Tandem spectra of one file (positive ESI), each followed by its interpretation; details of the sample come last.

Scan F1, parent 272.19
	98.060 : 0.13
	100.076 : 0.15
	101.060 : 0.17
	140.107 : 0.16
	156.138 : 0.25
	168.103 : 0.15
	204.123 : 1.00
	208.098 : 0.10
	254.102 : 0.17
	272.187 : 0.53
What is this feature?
No confident match or formula. It comes off at 3.4 min.

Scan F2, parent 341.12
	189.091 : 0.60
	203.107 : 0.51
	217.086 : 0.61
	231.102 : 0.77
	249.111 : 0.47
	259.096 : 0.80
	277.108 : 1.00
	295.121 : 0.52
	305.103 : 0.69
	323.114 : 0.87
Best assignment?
Probably not a sample metabolite as such: calcium adduct ion, CaC14H25N2O3S+. Confidence 0.59. It comes off at 3.5 min.

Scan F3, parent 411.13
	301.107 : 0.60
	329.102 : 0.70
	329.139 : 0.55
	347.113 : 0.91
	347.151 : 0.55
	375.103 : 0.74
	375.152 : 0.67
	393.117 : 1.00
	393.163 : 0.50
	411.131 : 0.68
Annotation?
Not annotated. It comes off at 3.5 min.

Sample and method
Source given for the study: environmental samples
Acquired on: Q Exactive
Preparation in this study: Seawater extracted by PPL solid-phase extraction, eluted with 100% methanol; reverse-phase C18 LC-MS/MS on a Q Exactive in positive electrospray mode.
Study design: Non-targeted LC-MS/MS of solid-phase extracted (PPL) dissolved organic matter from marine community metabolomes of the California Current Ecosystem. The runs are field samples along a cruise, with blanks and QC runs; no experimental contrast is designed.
Material: seawater dissolved organic matter
Extract: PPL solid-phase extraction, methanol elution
Latitude and longitude as deposited: 34.85 N, 121.52 W
Method: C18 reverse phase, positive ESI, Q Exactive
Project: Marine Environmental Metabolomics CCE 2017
